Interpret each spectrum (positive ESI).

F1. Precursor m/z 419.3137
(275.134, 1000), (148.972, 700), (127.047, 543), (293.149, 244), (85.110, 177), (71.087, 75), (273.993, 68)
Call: Best ion formula, uncertain: C26H43O4+. This scan alone may not settle the call. Some main peaks are unassigned, so the spectrum may be mixed. Observed at 845 s.

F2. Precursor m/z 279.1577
(149.023, 1000) [C8H5O3+]
Call: Ion C16H23O4+, likely [M+H]+ of C16H22O4; structure open. Observed at 849 s.
Ranked candidates for C16H22O4 [M+H]+: Dibutyl phthalate, CCCCOC(=O)c1ccccc1C(=O)OCCCC: 0.30 | Diisobutyl phthalate, CC(C)COC(=O)c1ccccc1C(=O)OCC(C)C: 0.11 | MEHP, CCCCC(CC)COC(=O)c1ccccc1C(=O)O: 0.08 | Octyl hydrogen phthalate, CCCCCCCCOC(=O)c1ccccc1C(=O)O: 0.05 | not listed: 0.46

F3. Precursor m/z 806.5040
(806.506, 1000) [precursor], (370.173, 218) [C18H25N3NaO4+], (588.340, 163), (152.006, 57) [C3H3N3NaO3+], (219.174, 45) [C15H23O+], (241.156, 45) [C15H22NaO+]
Call: Tentatively CC(C)Cc1cc(Cn2c(=O)n(Cc3cc(CC(C)C)c(O)c(C(C)(C)C)c3)c(=O)n(Cc3cc(CC(C)C)c(O)c(C(C)(C)C)c3)c2=O)cc(C(C)(C)C)c1O or a related isomer (C48H69N3O6, [M+Na]+). Class: Benzene and substituted derivatives. Observed at 851 s.
Ranked candidates for C48H69N3O6 [M+Na]+: Irganox 3114, CC(C)(C)c1cc(Cn2c(=O)n(Cc3cc(C(C)(C)C)c(O)c(C(C)(C)C)c3)c(=O)n(Cc3cc(C(C)(C)C)c(O)c(C(C)(C)C)c3)c2=O)cc(C(C)(C)C)c1O: 0.30 | CC(C)Cc1cc(Cn2c(=O)n(Cc3cc(CC(C)C)c(O)c(C(C)(C)C)c3)c(=O)n(Cc3cc(CC(C)C)c(O)c(C(C)(C)C)c3)c2=O)cc(C(C)(C)C)c1O: 0.03 | not listed: 0.67

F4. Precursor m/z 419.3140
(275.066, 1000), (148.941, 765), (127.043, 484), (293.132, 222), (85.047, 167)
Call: Best ion formula, uncertain: C26H43O4+. This scan alone may not settle the call. Some main peaks are unassigned, so the spectrum may be mixed. Observed at 854 s.

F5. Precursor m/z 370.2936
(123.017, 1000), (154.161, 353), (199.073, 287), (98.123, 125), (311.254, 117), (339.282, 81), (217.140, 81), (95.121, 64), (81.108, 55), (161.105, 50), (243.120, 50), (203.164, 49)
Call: Best ion formula, uncertain: C21H40NO4+. This scan alone may not settle the call. Some main peaks are unassigned, so the spectrum may be mixed. Observed at 856 s.

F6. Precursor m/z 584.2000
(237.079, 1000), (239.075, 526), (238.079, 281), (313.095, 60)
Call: Tentative formulas, best first: C27H35N3NaO8S+ 0.11. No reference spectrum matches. Observed at 856 s.

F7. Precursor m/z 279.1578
(149.023, 1000) [C8H5O3+]
Call: Ion C16H23O4+, likely [M+H]+ of C16H22O4; structure open. Observed at 859 s.
Ranked candidates for C16H22O4 [M+H]+: Dibutyl phthalate, CCCCOC(=O)c1ccccc1C(=O)OCCCC: 0.29 | Diisobutyl phthalate, CC(C)COC(=O)c1ccccc1C(=O)OCC(C)C: 0.08 | Octyl hydrogen phthalate, CCCCCCCCOC(=O)c1ccccc1C(=O)O: 0.06 | not listed: 0.57

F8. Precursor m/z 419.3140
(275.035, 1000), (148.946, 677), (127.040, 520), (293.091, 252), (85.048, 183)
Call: Best ion formula, uncertain: C26H43O4+. This scan alone may not settle the call. Some main peaks are unassigned, so the spectrum may be mixed. Observed at 869 s.

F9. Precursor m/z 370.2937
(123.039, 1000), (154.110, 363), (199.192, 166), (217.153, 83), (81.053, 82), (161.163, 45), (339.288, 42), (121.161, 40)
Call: Best ion formula, uncertain: C21H40NO4+. This scan alone may not settle the call. Some main peaks are unassigned, so the spectrum may be mixed. Observed at 869 s.

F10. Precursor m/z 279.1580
(149.023, 1000) [C8H5O3+]
Call: Ion C16H23O4+, likely [M+H]+ of C16H22O4; structure open. Observed at 870 s.
Ranked candidates for C16H22O4 [M+H]+: Dibutyl phthalate, CCCCOC(=O)c1ccccc1C(=O)OCCCC: 0.30 | Diisobutyl phthalate, CC(C)COC(=O)c1ccccc1C(=O)OCC(C)C: 0.08 | MEHP, CCCCC(CC)COC(=O)c1ccccc1C(=O)O: 0.05 | Octyl hydrogen phthalate, CCCCCCCCOC(=O)c1ccccc1C(=O)O: 0.05 | not listed: 0.52

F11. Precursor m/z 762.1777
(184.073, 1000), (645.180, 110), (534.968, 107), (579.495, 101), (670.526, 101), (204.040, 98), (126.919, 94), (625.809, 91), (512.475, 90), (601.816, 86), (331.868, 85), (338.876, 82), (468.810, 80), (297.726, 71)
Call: Reads as siloxane background ion. This scan alone may not settle the call. Observed at 876 s.

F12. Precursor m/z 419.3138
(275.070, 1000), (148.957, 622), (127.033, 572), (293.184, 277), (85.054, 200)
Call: Composition C26H43O4+; not identified further. This scan alone may not settle the call. Some main peaks are unassigned, so the spectrum may be mixed. Observed at 879 s.

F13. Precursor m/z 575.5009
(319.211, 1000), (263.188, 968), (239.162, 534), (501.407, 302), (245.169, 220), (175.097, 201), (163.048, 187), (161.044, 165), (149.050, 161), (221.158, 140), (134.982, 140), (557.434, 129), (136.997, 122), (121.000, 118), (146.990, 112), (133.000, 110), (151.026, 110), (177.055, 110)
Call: Composition C37H67O4+; not identified further. This scan alone may not settle the call. Observed at 880 s.

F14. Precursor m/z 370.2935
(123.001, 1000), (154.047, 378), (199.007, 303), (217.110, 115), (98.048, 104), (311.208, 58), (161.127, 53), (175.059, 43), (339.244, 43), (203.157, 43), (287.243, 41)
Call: Best ion formula, uncertain: C21H40NO4+. Some main peaks are unassigned, so the spectrum may be mixed. Observed at 880 s.

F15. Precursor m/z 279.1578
(149.023, 1000) [C8H5O3+], (95.085, 51) [C7H11+]
Call: Tentatively Dibutyl phthalate, CCCCOC(=O)c1ccccc1C(=O)OCCCC or a related isomer (C16H22O4, [M+H]+). Class: Benzene and substituted derivatives. Observed at 881 s.
Ranked candidates for C16H22O4 [M+H]+: Dibutyl phthalate, CCCCOC(=O)c1ccccc1C(=O)OCCCC: 0.52 | Diisobutyl phthalate, CC(C)COC(=O)c1ccccc1C(=O)OCC(C)C: 0.07 | MEHP, CCCCC(CC)COC(=O)c1ccccc1C(=O)O: 0.05 | not listed: 0.36

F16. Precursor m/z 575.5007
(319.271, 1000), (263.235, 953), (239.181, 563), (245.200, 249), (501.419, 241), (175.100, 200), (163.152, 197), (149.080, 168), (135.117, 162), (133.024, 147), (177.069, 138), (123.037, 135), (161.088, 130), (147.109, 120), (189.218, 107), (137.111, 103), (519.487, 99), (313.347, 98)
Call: Best ion formula, uncertain: C37H67O4+. Observed at 897 s.

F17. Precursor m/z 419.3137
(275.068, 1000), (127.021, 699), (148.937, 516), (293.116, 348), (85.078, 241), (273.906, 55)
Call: Composition C26H43O4+; not identified further. This scan alone may not settle the call. Some main peaks are unassigned, so the spectrum may be mixed. Observed at 899 s.

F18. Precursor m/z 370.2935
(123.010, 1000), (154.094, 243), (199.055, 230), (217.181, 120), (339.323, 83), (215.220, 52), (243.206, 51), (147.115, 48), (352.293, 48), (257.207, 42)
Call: Best ion formula, uncertain: C21H40NO4+. This scan alone may not settle the call. Observed at 899 s.

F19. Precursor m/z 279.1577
(149.023, 1000) [C8H5O3+]
Call: Ion C16H23O4+, likely [M+H]+ of C16H22O4; structure open. Class: Benzene and substituted derivatives. Observed at 902 s.
Ranked candidates for C16H22O4 [M+H]+: Diisobutyl phthalate, CC(C)COC(=O)c1ccccc1C(=O)OCC(C)C: 0.29 | Dibutyl phthalate, CCCCOC(=O)c1ccccc1C(=O)OCCCC: 0.08 | Octyl hydrogen phthalate, CCCCCCCCOC(=O)c1ccccc1C(=O)O: 0.06 | not listed: 0.57

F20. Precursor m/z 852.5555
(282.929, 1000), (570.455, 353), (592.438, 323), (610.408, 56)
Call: Best ion formula, uncertain: C43H83NO13P+. This ion alone may not settle the call. Some main peaks are unassigned, so the spectrum may be mixed. Observed at 904 s.

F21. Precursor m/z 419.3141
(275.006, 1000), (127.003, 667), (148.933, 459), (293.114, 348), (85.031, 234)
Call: Best ion formula, uncertain: C26H43O4+. This scan alone may not settle the call. Some main peaks are unassigned, so the spectrum may be mixed. Observed at 906 s.

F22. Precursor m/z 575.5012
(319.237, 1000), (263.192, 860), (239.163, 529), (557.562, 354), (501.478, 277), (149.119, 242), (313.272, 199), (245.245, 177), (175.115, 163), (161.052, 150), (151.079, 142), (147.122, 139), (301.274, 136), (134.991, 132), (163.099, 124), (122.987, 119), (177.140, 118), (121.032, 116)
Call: Composition C37H67O4+; not identified further. This scan alone may not settle the call. Observed at 908 s.

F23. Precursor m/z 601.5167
(601.518, 1000) [precursor], (95.085, 389) [C7H11+], (109.101, 271) [C8H13+], (135.117, 218) [C10H15+], (121.101, 218) [C9H13+], (265.252, 190) [C18H33O+], (123.117, 161) [C9H15+], (263.237, 159) [C18H31O+], (149.132, 129) [C11H17+], (97.101, 122) [C7H13+], (107.085, 109) [C8H11+], (93.070, 105) [C7H9+], (247.242, 77) [C18H31+], (163.148, 75) [C12H19+], (137.132, 72) [C10H17+], (111.117, 72) [C8H15+], (133.101, 70) [C10H13+], (161.132, 61) [C12H17+]
Call: Ion C39H69O4+, likely [M+H-H2O]+ of C39H70O5; structure open. Observed at 908 s.

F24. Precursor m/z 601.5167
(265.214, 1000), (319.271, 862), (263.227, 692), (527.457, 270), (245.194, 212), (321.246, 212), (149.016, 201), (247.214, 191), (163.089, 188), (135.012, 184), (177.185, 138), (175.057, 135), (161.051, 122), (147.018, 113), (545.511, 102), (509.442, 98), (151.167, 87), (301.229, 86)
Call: Best ion formula, uncertain: C39H69O4+. This scan alone may not settle the call. Some main peaks are unassigned, so the spectrum may be mixed. Observed at 909 s.

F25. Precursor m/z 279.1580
(149.023, 1000) [C8H5O3+]
Call: Ion C16H23O4+, likely [M+H]+ of C16H22O4; structure open. Observed at 910 s.
Ranked candidates for C16H22O4 [M+H]+: Dibutyl phthalate, CCCCOC(=O)c1ccccc1C(=O)OCCCC: 0.30 | Octyl hydrogen phthalate, CCCCCCCCOC(=O)c1ccccc1C(=O)O: 0.07 | Diisobutyl phthalate, CC(C)COC(=O)c1ccccc1C(=O)OCC(C)C: 0.05 | not listed: 0.58

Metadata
Source: Homo sapiens
Instrument: LTQ Velos ETD
Sample: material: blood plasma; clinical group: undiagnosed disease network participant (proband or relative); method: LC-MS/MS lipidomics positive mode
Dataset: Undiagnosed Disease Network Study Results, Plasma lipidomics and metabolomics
